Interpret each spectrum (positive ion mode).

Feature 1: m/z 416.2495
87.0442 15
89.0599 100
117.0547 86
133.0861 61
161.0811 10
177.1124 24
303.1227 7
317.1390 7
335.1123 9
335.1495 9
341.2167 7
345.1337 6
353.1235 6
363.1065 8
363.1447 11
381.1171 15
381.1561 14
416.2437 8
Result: [M+NH4]+ of C17H34O10; a weak lead is COC(=O)COCCOCCOCCOCCOCCOCCOCCO or something close to it. Likely class: Carboxylic acids and derivatives. (p = 0.52). Eluted at 4.4 min.
Peak formulas, by exact mass: m/z 341.2167 C15H33O8+ loss of C2H5NO2 | m/z 177.1124 C8H17O4+ | m/z 161.0811 C7H13O4+ | m/z 133.0861 C6H13O3+ | m/z 117.0547 C5H9O3+ | m/z 89.0599 C4H9O2+ | m/z 87.0442 C4H7O2+
Structure candidates for C17H34O10 [M+NH4]+, most likely first: COC(=O)COCCOCCOCCOCCOCCOCCOCCO: 0.38 | none of these: 0.62

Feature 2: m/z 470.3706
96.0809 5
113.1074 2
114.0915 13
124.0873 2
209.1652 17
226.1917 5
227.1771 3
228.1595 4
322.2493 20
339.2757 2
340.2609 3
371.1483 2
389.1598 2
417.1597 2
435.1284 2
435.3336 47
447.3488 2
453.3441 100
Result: [M+NH4]+ of C24H44N4O4; best candidate, uncertain: O=C1CCCCCNC(=O)CCCCCNC(=O)CCCCCNC(=O)CCCCCN1. Likely class: Lactams. (p = 0.63). Eluted at 4.4 min.
Peak formulas, by exact mass: m/z 453.3441 C24H45N4O4+ loss of NH3 | m/z 435.3336 C24H43N4O3+ loss of H2O + NH3 | m/z 322.2493 C18H32N3O2+ loss of C6H16N2O2 | m/z 226.1917 C12H24N3O+ | m/z 209.1652 C12H21N2O+ | m/z 114.0915 C6H12NO+ | m/z 96.0809 C6H10N+
Structure candidates for C24H44N4O4 [M+NH4]+, most likely first: O=C1CCCCCNC(=O)CCCCCNC(=O)CCCCCNC(=O)CCCCCN1: 0.63 | none of these: 0.37

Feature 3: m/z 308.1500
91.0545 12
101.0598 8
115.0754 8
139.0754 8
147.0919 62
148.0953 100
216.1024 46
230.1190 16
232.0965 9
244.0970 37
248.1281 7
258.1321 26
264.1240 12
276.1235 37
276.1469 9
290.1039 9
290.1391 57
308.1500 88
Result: Ion formula probably C16H22NO5+. Eluted at 4.4 min.

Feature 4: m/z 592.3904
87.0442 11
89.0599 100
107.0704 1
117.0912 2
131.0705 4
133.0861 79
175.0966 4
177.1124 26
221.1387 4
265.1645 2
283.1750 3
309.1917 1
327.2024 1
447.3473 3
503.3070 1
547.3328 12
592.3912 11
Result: Ion C26H58NO13+, likely [M+NH4]+ of C26H54O13; structure open. (p = 0.77). Eluted at 4.4 min.
Peak formulas, by exact mass: m/z 592.3912 precursor | m/z 547.3328 C24H51O13+ loss of C2H7N | m/z 221.1387 C10H21O5+ | m/z 177.1124 C8H17O4+ | m/z 133.0861 C6H13O3+ | m/z 131.0705 C6H11O3+ | m/z 89.0599 C4H9O2+ | m/z 87.0442 C4H7O2+
Structure candidates for C26H54O13 [M+NH4]+, most likely first: CCOCCOCCOCCOCCOCCOCCOCCOCCOCCOCCOCCOCCO: 0.43 | OCCOCCOCCOCCOCCOCCCCOCCOCCOCCOCCOCCOCCO: 0.05 | none of these: 0.52

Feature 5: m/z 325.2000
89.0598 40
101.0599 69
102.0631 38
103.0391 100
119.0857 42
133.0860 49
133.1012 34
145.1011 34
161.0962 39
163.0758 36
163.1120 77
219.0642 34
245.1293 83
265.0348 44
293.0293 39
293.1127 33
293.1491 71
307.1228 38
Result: Fragments with one fitting formula: 163.1120 C11H15O+, 145.1011 C11H13+, 133.1012 C10H13+, 133.0860 C6H13O3+, 119.0857 C9H11+, 103.0391 C4H7O3+, 101.0599 C5H9O2+, 89.0598 C4H9O2+. Eluted at 4.4 min.

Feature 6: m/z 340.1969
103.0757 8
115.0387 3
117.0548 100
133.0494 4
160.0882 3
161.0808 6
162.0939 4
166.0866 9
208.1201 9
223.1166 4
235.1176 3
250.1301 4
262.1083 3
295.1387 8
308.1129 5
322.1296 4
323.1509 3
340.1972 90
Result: Ion formula probably C14H30NO8+. This scan alone may not settle the call. (p = 0.73). Eluted at 4.4 min.
Peak formulas, by exact mass: m/z 340.1972 precursor | m/z 295.1387 C12H23O8+ loss of C2H7N | m/z 166.0866 C9H12NO2+ loss of C5H18O6 | m/z 161.0808 C7H13O4+ loss of C7H17NO4 | m/z 117.0548 C5H9O3+ | m/z 103.0757 C5H11O2+

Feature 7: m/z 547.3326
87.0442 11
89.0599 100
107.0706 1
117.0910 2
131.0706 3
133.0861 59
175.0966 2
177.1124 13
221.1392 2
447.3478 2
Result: [M+H]+ of C24H50O13, probably dodecaethylene glycol, OCCOCCOCCOCCOCCOCCOCCOCCOCCOCCOCCOCCO. (p = 0.84). Eluted at 4.4 min.
Peak formulas, by exact mass: m/z 177.1124 C8H17O4+ (*CCOCCOCCOCCO) | m/z 133.0861 C6H13O3+ (*CCOCCOCCO) | m/z 89.0599 C4H9O2+ (*CCOCCO) | m/z 87.0442 C4H7O2+
Structure candidates for C24H50O13 [M+H]+, most likely first: dodecaethylene glycol, OCCOCCOCCOCCOCCOCCOCCOCCOCCOCCOCCOCCO: 0.84 | none of these: 0.16

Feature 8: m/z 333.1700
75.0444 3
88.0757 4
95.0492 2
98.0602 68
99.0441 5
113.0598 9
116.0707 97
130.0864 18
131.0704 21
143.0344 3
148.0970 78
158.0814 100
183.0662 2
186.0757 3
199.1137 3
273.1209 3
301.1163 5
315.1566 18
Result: Ion formula probably C19H25O5+. This spectrum alone may not be enough to confirm it. Much of the strong signal is not assigned to this ion. Eluted at 4.5 min.

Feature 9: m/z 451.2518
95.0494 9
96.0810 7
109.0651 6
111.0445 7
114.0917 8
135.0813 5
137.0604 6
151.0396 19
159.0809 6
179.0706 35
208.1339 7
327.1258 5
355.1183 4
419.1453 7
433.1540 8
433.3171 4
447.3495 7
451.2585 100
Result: Fragments with one fitting formula: 137.0604 C8H9O2+, 114.0917 C6H12NO+, 111.0445 C6H7O2+, 109.0651 C7H9O+, 96.0810 C6H10N+, 95.0494 C6H7O+. Eluted at 4.5 min.

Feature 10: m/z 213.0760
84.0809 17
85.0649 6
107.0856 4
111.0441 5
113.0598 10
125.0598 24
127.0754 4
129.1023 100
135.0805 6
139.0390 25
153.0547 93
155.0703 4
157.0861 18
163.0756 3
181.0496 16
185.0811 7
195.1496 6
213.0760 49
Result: Mass differences fit CH4O to 181.0496, C2H4O2 to 153.0547. Fragments with one fitting formula: 157.0861 C8H13O3+, 153.0547 C8H9O3+, 139.0390 C7H7O3+, 135.0805 C9H11O+, 125.0598 C7H9O2+, 113.0598 C6H9O2+, 111.0441 C6H7O2+, 85.0649 C5H9O+. Eluted at 4.5 min.

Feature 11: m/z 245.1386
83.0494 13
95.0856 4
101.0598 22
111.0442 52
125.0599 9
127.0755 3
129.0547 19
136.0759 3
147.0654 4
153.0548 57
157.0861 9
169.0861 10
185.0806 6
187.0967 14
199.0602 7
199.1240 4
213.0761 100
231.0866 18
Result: Ion formula C12H21O5+; adduct and structure open. This scan alone may not settle the call. Eluted at 4.5 min.

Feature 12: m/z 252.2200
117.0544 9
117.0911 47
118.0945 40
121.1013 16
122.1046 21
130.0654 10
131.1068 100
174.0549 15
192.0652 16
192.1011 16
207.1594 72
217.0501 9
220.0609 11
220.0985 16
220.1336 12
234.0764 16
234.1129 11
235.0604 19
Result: No annotation. Eluted at 4.5 min.

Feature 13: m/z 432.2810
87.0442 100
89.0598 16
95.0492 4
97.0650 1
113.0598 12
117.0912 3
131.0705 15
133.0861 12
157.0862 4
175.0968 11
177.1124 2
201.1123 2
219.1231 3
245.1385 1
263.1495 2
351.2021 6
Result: [M+NH4]+ of C18H38O10, probably Nonaethylene glycol, OCCOCCOCCOCCOCCOCCOCCOCCOCCO. (p = 0.79). Eluted at 4.5 min.
Peak formulas, by exact mass: m/z 351.2021 C16H31O8+ loss of C2H11NO2 | m/z 175.0968 C8H15O4+ | m/z 157.0862 C8H13O3+ | m/z 133.0861 C6H13O3+ (*CCOCCOCCO) | m/z 131.0705 C6H11O3+ | m/z 113.0598 C6H9O2+ | m/z 89.0598 C4H9O2+ (*CCOCCO) | m/z 87.0442 C4H7O2+
Structure candidates for C18H38O10 [M+NH4]+, most likely first: Nonaethylene glycol, OCCOCCOCCOCCOCCOCCOCCOCCOCCO: 0.79 | none of these: 0.21

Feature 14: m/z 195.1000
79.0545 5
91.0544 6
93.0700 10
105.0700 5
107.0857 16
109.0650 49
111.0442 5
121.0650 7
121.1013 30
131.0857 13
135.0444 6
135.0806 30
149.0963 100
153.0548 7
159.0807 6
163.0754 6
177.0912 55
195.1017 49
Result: Ion formula probably C9H16NaO3+. This spectrum alone may not be enough to confirm it. Eluted at 4.5 min.

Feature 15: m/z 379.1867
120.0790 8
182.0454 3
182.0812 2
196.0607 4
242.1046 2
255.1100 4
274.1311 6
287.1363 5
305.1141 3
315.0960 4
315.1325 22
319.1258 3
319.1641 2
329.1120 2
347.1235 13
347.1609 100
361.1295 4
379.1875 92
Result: Ion C19H27N2O6+, likely [M+H]+ of C19H26N2O6; structure open. (p = 0.85). Eluted at 4.6 min.
Peak formulas, by exact mass: m/z 379.1875 precursor | m/z 347.1609 C18H23N2O5+ loss of CH4O

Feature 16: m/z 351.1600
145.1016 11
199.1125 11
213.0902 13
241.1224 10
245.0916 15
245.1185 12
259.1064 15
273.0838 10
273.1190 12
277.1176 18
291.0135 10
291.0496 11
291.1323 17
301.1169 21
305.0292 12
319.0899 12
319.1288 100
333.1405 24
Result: Fragments with one fitting formula: 145.1016 C11H13+. Eluted at 4.6 min.

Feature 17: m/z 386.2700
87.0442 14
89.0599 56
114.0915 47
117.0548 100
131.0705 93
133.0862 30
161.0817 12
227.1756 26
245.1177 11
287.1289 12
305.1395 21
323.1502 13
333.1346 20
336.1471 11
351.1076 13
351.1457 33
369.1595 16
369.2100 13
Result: Fragments with one fitting formula: 133.0862 C6H13O3+, 131.0705 C6H11O3+, 117.0548 C5H9O3+, 114.0915 C6H12NO+, 89.0599 C4H9O2+, 87.0442 C4H7O2+. Eluted at 4.6 min.

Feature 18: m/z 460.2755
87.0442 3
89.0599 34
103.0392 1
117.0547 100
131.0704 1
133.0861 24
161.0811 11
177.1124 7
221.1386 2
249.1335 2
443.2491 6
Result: [M+NH4]+ of C19H38O11, probably COC(=O)COCCOCCOCCOCCOCCOCCOCCOCCO. (p = 0.74). Eluted at 4.6 min.
Peak formulas, by exact mass: m/z 443.2491 C19H39O11+ loss of NH3 | m/z 177.1124 C8H17O4+ (*CCOCCOCCOCCO) | m/z 161.0811 C7H13O4+ | m/z 133.0861 C6H13O3+ (*CCOCCOCCO) | m/z 117.0547 C5H9O3+ | m/z 89.0599 C4H9O2+ (*CCOCCO)
Structure candidates for C19H38O11 [M+NH4]+, most likely first: COC(=O)COCCOCCOCCOCCOCCOCCOCCOCCO: 0.74 | O=C(O)CCOCCOCCOCCOCCOCCOCCOCCOCCO: 0.05 | none of these: 0.21

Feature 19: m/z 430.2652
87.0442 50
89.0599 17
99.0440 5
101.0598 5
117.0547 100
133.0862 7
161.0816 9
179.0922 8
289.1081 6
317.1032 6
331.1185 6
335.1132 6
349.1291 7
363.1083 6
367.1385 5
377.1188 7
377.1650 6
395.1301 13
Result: Ion C18H40NO10+, likely [M+NH4]+ of C18H36O10; structure open. This scan alone may not settle the call. (p = 0.84). Eluted at 4.6 min.
Peak formulas, by exact mass: m/z 179.0922 C7H15O5+ | m/z 161.0816 C7H13O4+ | m/z 133.0862 C6H13O3+ | m/z 117.0547 C5H9O3+ | m/z 101.0598 C5H9O2+ | m/z 99.0440 C5H7O2+ | m/z 89.0599 C4H9O2+ | m/z 87.0442 C4H7O2+

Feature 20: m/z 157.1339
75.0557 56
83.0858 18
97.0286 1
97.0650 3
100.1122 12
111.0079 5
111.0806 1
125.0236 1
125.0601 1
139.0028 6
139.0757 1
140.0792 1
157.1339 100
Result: [M+H]+ of C8H16N2O; best candidate, uncertain: 1-cyclohexyl-3-methylurea, CNC(=O)NC1CCCCC1. (p = 0.60). Eluted at 4.6 min.
Peak formulas, by exact mass: m/z 157.1339 precursor | m/z 100.1122 C6H14N+ loss of C2H3NO | m/z 97.0650 C6H9O+ loss of C2H8N2 | m/z 83.0858 C6H11+ loss of C2H6N2O | m/z 75.0557 C2H7N2O+ loss of C6H10
Structure candidates for C8H16N2O [M+H]+, most likely first: 1-cyclohexyl-3-methylurea, CNC(=O)NC1CCCCC1: 0.60 | none of these: 0.40

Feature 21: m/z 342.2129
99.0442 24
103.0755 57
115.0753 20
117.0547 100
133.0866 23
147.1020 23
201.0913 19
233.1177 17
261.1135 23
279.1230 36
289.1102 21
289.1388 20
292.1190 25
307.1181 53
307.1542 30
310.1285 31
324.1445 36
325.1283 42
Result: Ion C14H32NO8+, likely [M+NH4]+ of C14H28O8; structure open. Much of the strong signal is not assigned to this ion. Eluted at 4.6 min.

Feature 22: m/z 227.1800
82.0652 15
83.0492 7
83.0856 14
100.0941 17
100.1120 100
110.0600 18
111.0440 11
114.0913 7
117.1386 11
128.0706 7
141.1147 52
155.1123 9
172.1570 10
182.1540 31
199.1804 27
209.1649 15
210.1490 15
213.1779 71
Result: Fragments with one fitting formula: 83.0856 C6H11+. Eluted at 4.6 min.

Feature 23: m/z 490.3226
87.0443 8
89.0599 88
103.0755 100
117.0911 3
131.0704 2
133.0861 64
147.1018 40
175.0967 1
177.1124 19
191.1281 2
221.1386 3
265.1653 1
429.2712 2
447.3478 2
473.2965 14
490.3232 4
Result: [M+NH4]+ of C21H44O11, probably COCCOCCOCCOCCOCCOCCOCCOCCOCCOCCO. (p = 0.75). Eluted at 4.6 min.
Peak formulas, by exact mass: m/z 490.3232 precursor | m/z 473.2965 C21H45O11+ loss of NH3 | m/z 177.1124 C8H17O4+ | m/z 147.1018 C7H15O3+ (*CCOCCOCCOC) | m/z 133.0861 C6H13O3+ | m/z 103.0755 C5H11O2+ (*CCOCCOC) | m/z 89.0599 C4H9O2+ | m/z 87.0443 C4H7O2+
Structure candidates for C21H44O11 [M+NH4]+, most likely first: COCCOCCOCCOCCOCCOCCOCCOCCOCCOCCO: 0.75 | none of these: 0.25

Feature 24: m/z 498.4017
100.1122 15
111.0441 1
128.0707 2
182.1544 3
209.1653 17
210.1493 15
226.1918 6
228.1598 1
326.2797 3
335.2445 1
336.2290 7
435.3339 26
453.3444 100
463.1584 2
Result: Ion formula probably C25H56NO8+. This spectrum alone may not be enough to confirm it. (p = 0.56). Eluted at 4.7 min.
Peak formulas, by exact mass: m/z 453.3444 C23H49O8+ loss of C2H7N | m/z 435.3339 C23H47O7+ loss of C2H9NO | m/z 210.1493 C12H20NO2+
Structure candidates for C25H52O8 [M+NH4]+, most likely first: CCCCCCCCCCCOCCOCCOCCOCCOCCOCCOCCO: 0.35 | none of these: 0.65

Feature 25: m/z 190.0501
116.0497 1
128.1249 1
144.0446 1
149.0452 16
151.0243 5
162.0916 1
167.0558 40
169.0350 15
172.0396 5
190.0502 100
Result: Ion C10H8NO3+, likely [M+H]+ of C10H7NO3; structure open. Eluted at 4.7 min.

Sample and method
Source given for the study: environmental samples
Mass spectrometer: Q Exactive
Sample: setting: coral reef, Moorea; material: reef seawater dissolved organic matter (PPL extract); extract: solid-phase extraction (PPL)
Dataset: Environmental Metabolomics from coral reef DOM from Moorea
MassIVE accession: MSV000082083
